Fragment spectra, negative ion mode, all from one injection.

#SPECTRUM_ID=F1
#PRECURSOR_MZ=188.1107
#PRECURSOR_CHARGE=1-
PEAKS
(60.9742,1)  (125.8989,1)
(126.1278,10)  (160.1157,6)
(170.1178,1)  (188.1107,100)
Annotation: Losses from the precursor: CO to 160.1157. Ranked ion formulas (unconfirmed): C9H18NOS- 0.60. If right, neutral C9H19NOS, [M-H]-. Under C9H18NOS-: fragment formulas: 160.1157 C8H18NS-, 126.1278 C8H16N-, 60.9742 CHOS-. RT = 26 s Energy setting: 30.

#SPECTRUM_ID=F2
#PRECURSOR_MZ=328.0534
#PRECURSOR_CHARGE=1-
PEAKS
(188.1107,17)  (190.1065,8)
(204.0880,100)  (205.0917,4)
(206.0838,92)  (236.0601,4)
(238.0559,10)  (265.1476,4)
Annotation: Unknown. RT = 26 s Energy setting: 30.

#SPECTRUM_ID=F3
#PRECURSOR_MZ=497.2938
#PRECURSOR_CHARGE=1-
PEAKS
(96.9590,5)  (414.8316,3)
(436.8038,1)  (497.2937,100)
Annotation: Best ion formula, uncertain: C27H45O6S-. Estimated probability 0.63. RT = 27 s Energy setting: 30.
Fragment ions: 497.2937 precursor | 96.9590 HO4S-

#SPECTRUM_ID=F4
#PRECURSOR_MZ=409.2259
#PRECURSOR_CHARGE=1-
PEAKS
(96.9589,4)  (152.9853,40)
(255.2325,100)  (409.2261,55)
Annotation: Ion formula C19H37O7S-; adduct and structure open. RT = 28 s Energy setting: 30.

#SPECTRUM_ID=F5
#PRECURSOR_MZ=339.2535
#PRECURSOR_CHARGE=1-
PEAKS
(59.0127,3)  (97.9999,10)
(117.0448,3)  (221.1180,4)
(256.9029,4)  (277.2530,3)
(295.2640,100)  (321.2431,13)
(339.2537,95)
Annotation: Best ion formula, uncertain: C20H35O4-. This ion alone may not settle the call. RT = 30 s Energy setting: 30.

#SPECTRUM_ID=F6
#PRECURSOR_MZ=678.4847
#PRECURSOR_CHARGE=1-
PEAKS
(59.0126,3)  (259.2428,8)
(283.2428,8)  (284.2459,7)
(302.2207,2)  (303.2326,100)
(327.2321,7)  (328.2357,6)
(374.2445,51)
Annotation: Best ion formula, uncertain: C39H69NO6P-. This ion alone may not settle the call. Estimated probability 0.54. RT = 31 s Energy setting: 30.
Fragment ions: 374.2445 C19H37NO4P- | 327.2321 C22H31O2-

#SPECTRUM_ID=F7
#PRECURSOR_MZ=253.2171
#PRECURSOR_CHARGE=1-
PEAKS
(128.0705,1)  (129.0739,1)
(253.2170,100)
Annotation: Ion formula C16H29O2-; adduct and structure open. A better scan would help confirm this. RT = 33 s Energy setting: 30.

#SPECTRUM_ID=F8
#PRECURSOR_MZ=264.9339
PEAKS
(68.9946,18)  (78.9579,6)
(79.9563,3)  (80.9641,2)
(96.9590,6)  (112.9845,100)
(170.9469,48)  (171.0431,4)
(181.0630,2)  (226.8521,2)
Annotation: Likely inorganic or metal-containing ion. Estimated probability 0.80. RT = 34 s Energy setting: 30.

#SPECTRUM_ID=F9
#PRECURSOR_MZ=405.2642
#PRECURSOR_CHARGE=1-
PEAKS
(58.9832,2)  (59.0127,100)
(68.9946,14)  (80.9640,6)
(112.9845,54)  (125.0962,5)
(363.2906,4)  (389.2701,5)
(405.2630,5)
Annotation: Best ion formula, uncertain: C24H37O5-. This spectrum alone may not be enough to confirm it. Estimated probability 0.69. RT = 35 s Energy setting: 30.
Fragment ions: 405.2630 precursor | 125.0962 C8H13O- | 59.0127 C2H3O2-

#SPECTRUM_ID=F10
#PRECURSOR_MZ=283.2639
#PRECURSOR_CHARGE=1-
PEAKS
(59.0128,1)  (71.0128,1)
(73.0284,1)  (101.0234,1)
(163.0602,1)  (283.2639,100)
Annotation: C18H35O2-; most likely C18H36O2 as [M-H]-. No structure assigned. RT = 60 s Energy setting: 30.

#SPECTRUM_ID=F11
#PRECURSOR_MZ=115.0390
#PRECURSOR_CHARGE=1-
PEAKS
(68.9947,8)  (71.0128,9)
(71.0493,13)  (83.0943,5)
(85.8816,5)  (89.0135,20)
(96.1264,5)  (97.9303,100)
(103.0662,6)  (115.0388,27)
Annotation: Not annotated. The spectrum may be mixed. RT = 128 s Energy setting: 30.

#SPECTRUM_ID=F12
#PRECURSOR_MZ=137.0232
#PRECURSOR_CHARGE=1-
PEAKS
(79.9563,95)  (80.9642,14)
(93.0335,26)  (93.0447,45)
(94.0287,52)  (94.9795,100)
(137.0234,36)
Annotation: C7H5O3-; most likely C7H6O3 as [M-H]-. No structure assigned. The spectrum may be mixed. RT = 144 s Energy setting: 30.

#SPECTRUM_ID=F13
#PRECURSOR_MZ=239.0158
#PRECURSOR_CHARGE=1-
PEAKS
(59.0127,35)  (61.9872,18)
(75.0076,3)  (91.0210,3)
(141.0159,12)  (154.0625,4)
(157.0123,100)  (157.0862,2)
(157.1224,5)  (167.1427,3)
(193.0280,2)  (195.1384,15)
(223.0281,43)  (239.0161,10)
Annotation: No confident match or formula. The spectrum may be mixed. RT = 174 s Energy setting: 30.

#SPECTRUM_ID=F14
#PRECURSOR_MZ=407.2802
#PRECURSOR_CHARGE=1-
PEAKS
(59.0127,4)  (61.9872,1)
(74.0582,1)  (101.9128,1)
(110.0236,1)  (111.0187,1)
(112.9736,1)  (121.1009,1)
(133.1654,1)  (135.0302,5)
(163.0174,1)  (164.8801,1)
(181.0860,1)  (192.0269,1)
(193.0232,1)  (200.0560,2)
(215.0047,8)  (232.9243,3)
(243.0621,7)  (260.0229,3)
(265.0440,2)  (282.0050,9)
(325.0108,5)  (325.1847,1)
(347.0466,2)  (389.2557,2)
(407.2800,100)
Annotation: Unassigned. RT = 180 s Energy setting: 30.

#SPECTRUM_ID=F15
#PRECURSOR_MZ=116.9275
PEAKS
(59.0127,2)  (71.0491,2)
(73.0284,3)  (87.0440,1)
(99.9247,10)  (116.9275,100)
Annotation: No confident match or formula. The spectrum may be mixed. RT = 231 s Energy setting: 30.

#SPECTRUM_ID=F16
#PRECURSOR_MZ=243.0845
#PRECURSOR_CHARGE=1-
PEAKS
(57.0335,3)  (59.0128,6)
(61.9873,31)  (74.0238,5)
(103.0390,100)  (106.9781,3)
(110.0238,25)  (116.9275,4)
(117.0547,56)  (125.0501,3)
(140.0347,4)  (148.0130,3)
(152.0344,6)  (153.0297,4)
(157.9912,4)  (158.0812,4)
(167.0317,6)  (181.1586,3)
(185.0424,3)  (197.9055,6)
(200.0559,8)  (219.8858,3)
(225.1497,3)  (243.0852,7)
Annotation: Best ion formula, uncertain: C11H15O6-. Estimated probability 0.78. RT = 256 s Energy setting: 30.
Fragment ions: 243.0852 precursor | 117.0547 C5H9O3- | 103.0390 C4H7O3- | 59.0128 C2H3O2-

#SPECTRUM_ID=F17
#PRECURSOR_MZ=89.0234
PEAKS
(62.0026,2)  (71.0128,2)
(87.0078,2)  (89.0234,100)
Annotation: C3H5O3-; most likely C3H6O3 as [M-H]-. No structure assigned. RT = 258 s Energy setting: 30.

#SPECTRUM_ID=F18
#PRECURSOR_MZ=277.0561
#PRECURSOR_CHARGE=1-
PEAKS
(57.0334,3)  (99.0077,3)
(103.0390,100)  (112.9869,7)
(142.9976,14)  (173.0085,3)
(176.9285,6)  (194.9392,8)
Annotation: C10H13O9-; most likely C10H14O9 as [M-H]-. No structure assigned. Estimated probability 0.77. The spectrum may be mixed. RT = 286 s Energy setting: 30.
Fragment ions: 142.9976 C5H3O5- | 112.9869 C4HO4- | 103.0390 C4H7O3-

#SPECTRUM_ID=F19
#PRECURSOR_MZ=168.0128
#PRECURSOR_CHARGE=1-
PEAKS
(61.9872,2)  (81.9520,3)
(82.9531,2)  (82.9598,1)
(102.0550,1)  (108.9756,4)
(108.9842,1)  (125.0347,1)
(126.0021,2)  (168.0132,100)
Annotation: Likely inorganic or metal-containing ion. Estimated probability 0.80. RT = 309 s Energy setting: 30.

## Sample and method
Species: Mus musculus
Instrument: Thermo Q Exactive HF-X Orbitrap
Study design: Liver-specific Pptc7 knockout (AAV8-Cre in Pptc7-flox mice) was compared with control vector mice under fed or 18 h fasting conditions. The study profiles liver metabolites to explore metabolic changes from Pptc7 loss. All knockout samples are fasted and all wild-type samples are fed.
Run details: material: Liver; extract: acetonitrile/methanol/water 4/4/2; method: HILIC negative mode; treatment: fasting 18 h; genotype: hepatic Pptc7 knockout
Study: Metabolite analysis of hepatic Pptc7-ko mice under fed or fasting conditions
